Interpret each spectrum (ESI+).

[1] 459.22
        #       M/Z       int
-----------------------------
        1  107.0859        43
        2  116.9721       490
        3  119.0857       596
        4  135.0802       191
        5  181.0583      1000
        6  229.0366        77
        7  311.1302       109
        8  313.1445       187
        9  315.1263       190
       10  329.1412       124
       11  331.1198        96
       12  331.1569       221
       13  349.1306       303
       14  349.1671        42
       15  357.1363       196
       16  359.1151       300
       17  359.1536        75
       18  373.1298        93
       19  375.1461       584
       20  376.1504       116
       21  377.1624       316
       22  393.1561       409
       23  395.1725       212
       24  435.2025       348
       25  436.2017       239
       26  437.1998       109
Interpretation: Fragments with one fitting formula: 135.0802 C9H11O+, 119.0857 C9H11+. No formula scored well. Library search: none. Observed at 4.9 min.

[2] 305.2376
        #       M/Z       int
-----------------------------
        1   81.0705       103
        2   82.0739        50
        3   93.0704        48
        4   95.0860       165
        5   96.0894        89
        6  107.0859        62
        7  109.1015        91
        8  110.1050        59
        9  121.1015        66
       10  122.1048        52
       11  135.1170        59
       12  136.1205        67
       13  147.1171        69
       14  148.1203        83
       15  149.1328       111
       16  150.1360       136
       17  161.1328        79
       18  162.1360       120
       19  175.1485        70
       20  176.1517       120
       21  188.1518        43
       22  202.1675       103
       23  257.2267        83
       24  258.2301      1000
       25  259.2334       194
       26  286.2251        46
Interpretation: Fragments with one fitting formula: 95.0860 C7H11+, 81.0705 C6H9+. No formula scored well. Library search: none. Observed at 4.9 min.

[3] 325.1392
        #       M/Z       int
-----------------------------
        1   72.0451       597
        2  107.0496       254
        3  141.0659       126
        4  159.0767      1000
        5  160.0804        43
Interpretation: Fragments with one fitting formula: 159.0767 C6H11N2O3+, 141.0659 C6H9N2O2+, 107.0496 C7H7O+. No formula scored well. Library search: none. Observed at 4.9 min.

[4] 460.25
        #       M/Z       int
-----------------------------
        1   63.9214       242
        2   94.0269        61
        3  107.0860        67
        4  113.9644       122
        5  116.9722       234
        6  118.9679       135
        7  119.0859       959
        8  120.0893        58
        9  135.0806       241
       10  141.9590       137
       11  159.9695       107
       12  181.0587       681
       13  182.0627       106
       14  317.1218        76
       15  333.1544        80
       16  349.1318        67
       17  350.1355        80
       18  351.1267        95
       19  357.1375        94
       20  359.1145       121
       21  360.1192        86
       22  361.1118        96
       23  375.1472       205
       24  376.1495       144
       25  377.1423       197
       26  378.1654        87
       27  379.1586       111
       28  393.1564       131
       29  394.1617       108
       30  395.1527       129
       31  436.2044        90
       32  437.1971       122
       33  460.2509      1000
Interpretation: Fragments with one fitting formula: 135.0806 C9H11O+, 119.0859 C9H11+, 107.0860 C8H11+. No formula scored well. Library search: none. Observed at 4.9 min.

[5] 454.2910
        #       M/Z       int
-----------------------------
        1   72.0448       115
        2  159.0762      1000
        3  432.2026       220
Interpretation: Fragments with one fitting formula: 159.0762 C6H11N2O3+, 72.0448 C3H6NO+. No formula scored well. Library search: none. Observed at 4.9 min.

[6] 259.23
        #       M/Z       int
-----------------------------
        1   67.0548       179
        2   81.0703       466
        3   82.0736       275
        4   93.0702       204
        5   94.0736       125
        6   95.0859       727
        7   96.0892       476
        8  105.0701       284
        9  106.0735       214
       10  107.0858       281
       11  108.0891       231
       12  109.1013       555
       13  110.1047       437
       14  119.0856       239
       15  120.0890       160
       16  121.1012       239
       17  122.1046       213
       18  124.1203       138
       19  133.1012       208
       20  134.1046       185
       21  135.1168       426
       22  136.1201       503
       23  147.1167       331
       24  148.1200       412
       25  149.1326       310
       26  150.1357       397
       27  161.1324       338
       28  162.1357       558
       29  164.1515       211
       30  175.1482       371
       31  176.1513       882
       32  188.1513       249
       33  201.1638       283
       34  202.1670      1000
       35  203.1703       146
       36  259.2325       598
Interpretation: No formula scored well. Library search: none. Observed at 4.9 min.

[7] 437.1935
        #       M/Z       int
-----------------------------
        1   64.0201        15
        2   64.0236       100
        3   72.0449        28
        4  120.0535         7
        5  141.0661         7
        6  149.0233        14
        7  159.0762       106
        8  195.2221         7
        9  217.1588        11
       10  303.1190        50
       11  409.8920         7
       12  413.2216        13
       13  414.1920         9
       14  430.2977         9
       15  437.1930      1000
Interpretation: Fragments with one fitting formula: 159.0762 C6H11N2O3+, 141.0661 C6H9N2O2+, 72.0449 C3H6NO+. No formula scored well. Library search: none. Observed at 4.9 min.

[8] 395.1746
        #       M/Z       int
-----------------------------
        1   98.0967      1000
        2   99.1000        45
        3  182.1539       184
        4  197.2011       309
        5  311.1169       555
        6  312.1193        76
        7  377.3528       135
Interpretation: Fragments with one fitting formula: 98.0967 C6H12N+. No formula scored well. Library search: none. Observed at 5.0 min.

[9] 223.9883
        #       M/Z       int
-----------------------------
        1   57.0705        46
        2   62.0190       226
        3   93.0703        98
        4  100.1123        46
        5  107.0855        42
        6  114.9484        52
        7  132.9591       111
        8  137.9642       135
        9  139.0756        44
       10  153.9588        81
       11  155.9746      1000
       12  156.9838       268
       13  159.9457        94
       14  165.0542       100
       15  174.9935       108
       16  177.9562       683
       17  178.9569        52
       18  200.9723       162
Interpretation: Reads as inorganic or metal-containing ion. Observed at 5.0 min.

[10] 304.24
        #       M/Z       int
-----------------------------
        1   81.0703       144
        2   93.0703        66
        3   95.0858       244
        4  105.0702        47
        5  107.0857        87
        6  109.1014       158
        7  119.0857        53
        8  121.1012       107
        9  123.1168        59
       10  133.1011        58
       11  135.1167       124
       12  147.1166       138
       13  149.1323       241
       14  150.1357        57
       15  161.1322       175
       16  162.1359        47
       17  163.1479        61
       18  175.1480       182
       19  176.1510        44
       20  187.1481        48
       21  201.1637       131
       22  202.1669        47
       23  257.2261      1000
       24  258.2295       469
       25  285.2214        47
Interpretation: Fragments with one fitting formula: 163.1479 C12H19+, 161.1322 C12H17+, 149.1323 C11H17+, 147.1166 C11H15+, 135.1167 C10H15+, 133.1011 C10H13+, 123.1168 C9H15+, 119.0857 C9H11+, 109.1014 C8H13+, 107.0857 C8H11+, 95.0858 C7H11+, 93.0703 C7H9+, 81.0703 C6H9+. No formula scored well. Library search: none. Observed at 5.0 min.

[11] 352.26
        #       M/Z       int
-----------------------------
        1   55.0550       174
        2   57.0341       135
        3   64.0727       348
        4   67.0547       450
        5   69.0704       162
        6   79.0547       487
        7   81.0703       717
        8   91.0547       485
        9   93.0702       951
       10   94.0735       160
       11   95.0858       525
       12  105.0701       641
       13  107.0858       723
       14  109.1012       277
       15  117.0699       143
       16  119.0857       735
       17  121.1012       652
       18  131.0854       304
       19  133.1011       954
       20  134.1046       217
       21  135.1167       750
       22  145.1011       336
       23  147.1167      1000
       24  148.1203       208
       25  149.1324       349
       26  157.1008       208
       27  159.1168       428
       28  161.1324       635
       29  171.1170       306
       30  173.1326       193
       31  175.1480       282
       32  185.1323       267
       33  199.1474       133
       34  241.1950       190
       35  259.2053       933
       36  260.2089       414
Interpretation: Fragments with one fitting formula: 173.1326 C13H17+, 171.1170 C13H15+, 161.1324 C12H17+, 159.1168 C12H15+, 157.1008 C12H13+, 149.1324 C11H17+, 147.1167 C11H15+, 145.1011 C11H13+, 135.1167 C10H15+, 133.1011 C10H13+, 131.0854 C10H11+, 119.0857 C9H11+, 117.0699 C9H9+, 109.1012 C8H13+, 107.0858 C8H11+, 105.0701 C8H9+, 95.0858 C7H11+, 93.0702 C7H9+, 91.0547 C7H7+, 81.0703 C6H9+, 79.0547 C6H7+, 69.0704 C5H9+, 67.0547 C5H7+, 57.0341 C3H5O+. No formula scored well. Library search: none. Observed at 5.0 min.

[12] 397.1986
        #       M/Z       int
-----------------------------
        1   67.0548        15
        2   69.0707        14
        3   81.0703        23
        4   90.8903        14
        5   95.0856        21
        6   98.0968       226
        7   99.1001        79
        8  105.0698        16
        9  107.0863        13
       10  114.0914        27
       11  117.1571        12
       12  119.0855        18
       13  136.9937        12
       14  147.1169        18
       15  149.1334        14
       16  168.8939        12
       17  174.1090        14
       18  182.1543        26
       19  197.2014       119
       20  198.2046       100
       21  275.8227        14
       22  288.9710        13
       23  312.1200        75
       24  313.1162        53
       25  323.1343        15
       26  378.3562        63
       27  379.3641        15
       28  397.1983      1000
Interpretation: Fragments with one fitting formula: 147.1169 C11H15+, 119.0855 C9H11+, 114.0914 C6H12NO+, 105.0698 C8H9+, 98.0968 C6H12N+, 95.0856 C7H11+, 81.0703 C6H9+, 67.0548 C5H7+. No formula scored well. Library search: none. Observed at 5.0 min.

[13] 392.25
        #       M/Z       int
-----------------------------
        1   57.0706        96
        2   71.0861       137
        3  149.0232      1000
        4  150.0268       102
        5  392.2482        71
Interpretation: Ion formula probably C23H35O5+. What was isolated is the M+1 isotope of that ion. Observed at 5.0 min.

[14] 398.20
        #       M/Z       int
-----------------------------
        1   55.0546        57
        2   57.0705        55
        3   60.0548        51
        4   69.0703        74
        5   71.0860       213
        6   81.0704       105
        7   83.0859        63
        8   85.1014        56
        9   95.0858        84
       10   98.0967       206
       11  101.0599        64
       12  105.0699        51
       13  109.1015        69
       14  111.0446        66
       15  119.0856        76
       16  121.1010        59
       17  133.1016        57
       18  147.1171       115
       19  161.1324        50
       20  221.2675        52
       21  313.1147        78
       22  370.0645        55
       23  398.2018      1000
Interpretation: Fragments with one fitting formula: 161.1324 C12H17+, 147.1171 C11H15+, 133.1016 C10H13+, 119.0856 C9H11+, 111.0446 C6H7O2+, 109.1015 C8H13+, 105.0699 C8H9+, 101.0599 C5H9O2+, 98.0967 C6H12N+, 95.0858 C7H11+, 85.1014 C6H13+, 83.0859 C6H11+, 81.0704 C6H9+, 71.0860 C5H11+, 69.0703 C5H9+, 57.0705 C4H9+, 55.0546 C4H7+. No formula scored well. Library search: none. Observed at 5.0 min.

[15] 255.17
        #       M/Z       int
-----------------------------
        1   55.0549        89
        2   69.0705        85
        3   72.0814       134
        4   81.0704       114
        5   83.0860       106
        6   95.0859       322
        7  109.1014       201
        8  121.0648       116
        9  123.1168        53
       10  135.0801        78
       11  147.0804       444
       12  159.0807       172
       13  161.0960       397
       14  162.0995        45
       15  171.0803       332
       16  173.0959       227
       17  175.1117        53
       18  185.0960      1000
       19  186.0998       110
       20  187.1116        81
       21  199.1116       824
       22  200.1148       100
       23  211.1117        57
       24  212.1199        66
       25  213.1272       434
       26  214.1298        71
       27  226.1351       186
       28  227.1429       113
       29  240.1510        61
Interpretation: Fragments with one fitting formula: 135.0801 C9H11O+, 123.1168 C9H15+, 121.0648 C8H9O+, 109.1014 C8H13+, 95.0859 C7H11+, 83.0860 C6H11+, 81.0704 C6H9+, 72.0814 C4H10N+, 69.0705 C5H9+. No formula scored well. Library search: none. Observed at 5.0 min.

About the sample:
Source: Euphorbiaceae
Mass spectrometer: Q-Exactive Plus
Preparation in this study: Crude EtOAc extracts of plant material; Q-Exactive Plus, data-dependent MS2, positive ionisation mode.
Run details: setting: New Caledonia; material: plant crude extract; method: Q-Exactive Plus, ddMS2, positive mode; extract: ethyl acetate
Project: New Caledonian Euphorbiaceae part1
MassIVE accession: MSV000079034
